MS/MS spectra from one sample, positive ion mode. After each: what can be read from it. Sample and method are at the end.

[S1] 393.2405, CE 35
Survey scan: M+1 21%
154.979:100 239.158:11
Tentative composition C19H38O6P+. A better scan would help confirm this. Some main peaks are unassigned, so the spectrum may be mixed. Elutes at 46.8 min.

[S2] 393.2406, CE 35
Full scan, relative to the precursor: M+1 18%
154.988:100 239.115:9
Tentative composition C19H38O6P+. A better scan would help confirm this. Elutes at 46.7 min.
Chance of each structure for C19H37O6P [M+H]+: CPA(16:0/0:0), CCCCCCCCCCCCCCCC(=O)OCC1COP(=O)(O)O1 0.25 | something else 0.75
Peak formulas, by exact mass: 154.988 = C6H4O3P+

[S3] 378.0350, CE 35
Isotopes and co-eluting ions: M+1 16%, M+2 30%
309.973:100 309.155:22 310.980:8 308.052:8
Reads as inorganic or metal-containing ion. A better scan would help confirm this. Elutes at 47.0 min.

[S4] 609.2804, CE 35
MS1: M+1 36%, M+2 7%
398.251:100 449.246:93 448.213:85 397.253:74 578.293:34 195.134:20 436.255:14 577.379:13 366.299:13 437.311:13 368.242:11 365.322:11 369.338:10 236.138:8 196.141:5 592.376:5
Tentative composition C33H41N2O9+. A better scan would help confirm this. Elutes at 46.6 min.
Peak formulas, by exact mass: 448.213 = C27H30NO5+ | 368.242 = C20H34NO5+ | 195.134 = C7H19N2O4+

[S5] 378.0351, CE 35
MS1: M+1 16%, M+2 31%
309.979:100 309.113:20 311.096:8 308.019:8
Reads as inorganic or metal-containing ion. A better scan would help confirm this. Elutes at 46.9 min.

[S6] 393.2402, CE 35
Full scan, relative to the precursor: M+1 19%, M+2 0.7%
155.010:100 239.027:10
C19H38O6P+; most likely C19H37O6P as [M+H]+. No structure assigned. Elutes at 46.9 min.
Chance of each structure for C19H37O6P [M+H]+: CPA(16:0/0:0), CCCCCCCCCCCCCCCC(=O)OCC1COP(=O)(O)O1 0.39 | something else 0.61
Peak formulas, by exact mass: 155.010 = C3H8O5P+

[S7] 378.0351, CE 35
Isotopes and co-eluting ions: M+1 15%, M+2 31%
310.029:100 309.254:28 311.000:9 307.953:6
Reads as inorganic or metal-containing ion. A better scan would help confirm this. Elutes at 46.6 min.

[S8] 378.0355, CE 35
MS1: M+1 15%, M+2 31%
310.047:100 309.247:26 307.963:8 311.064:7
Reads as inorganic or metal-containing ion. A better scan would help confirm this. Elutes at 46.7 min.

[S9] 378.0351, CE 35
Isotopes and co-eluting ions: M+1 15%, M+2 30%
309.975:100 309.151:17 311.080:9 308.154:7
Reads as inorganic or metal-containing ion. A better scan would help confirm this. Elutes at 46.9 min.

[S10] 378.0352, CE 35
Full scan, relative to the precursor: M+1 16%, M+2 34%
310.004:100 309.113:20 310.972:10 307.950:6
Reads as inorganic or metal-containing ion. A better scan would help confirm this. Elutes at 47.0 min.

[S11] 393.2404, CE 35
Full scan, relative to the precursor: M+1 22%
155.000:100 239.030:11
Tentative composition C19H38O6P+. A better scan would help confirm this. Some main peaks are unassigned, so the spectrum may be mixed. Elutes at 46.8 min.

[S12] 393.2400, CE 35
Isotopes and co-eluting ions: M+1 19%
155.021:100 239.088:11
Tentative composition C19H38O6P+. A better scan would help confirm this. Some main peaks are unassigned, so the spectrum may be mixed. Elutes at 46.9 min.

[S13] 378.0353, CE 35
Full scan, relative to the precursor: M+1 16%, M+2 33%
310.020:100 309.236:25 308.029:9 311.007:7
Reads as inorganic or metal-containing ion. A better scan would help confirm this. Elutes at 46.6 min.

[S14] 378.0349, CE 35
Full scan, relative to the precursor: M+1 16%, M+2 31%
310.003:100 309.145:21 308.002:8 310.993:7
Reads as inorganic or metal-containing ion. A better scan would help confirm this. Elutes at 46.9 min.

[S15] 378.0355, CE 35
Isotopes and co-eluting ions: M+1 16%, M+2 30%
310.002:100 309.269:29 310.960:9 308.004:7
Reads as inorganic or metal-containing ion. A better scan would help confirm this. Elutes at 46.7 min.

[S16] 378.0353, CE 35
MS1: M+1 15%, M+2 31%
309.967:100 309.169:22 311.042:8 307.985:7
Reads as inorganic or metal-containing ion. Elutes at 46.7 min.

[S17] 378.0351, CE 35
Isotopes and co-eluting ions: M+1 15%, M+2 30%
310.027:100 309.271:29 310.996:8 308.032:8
Reads as inorganic or metal-containing ion. A better scan would help confirm this. Elutes at 47.0 min.

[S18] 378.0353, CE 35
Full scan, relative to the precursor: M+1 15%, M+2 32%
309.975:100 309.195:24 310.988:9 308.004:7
Reads as inorganic or metal-containing ion. Elutes at 46.8 min.

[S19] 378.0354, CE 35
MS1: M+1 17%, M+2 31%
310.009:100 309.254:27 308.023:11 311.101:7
Reads as inorganic or metal-containing ion. A better scan would help confirm this. Elutes at 46.8 min.

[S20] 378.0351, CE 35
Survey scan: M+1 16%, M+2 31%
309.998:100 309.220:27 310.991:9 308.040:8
Reads as inorganic or metal-containing ion. A better scan would help confirm this. Elutes at 47.0 min.

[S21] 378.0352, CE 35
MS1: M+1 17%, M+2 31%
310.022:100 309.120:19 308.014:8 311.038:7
Reads as inorganic or metal-containing ion. A better scan would help confirm this. Elutes at 46.8 min.

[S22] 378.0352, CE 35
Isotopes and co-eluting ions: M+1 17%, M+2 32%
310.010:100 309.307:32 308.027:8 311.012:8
Reads as inorganic or metal-containing ion. A better scan would help confirm this. Elutes at 46.6 min.

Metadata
Listed for the study as a whole: Jatropha curcas, blank sample
MS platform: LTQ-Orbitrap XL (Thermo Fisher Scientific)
Sample metadata: tissue: fruit; organism: Jatropha curcas; dev stage: stage 2; isolate: KDRI2022_SE15_JC0002
Dataset: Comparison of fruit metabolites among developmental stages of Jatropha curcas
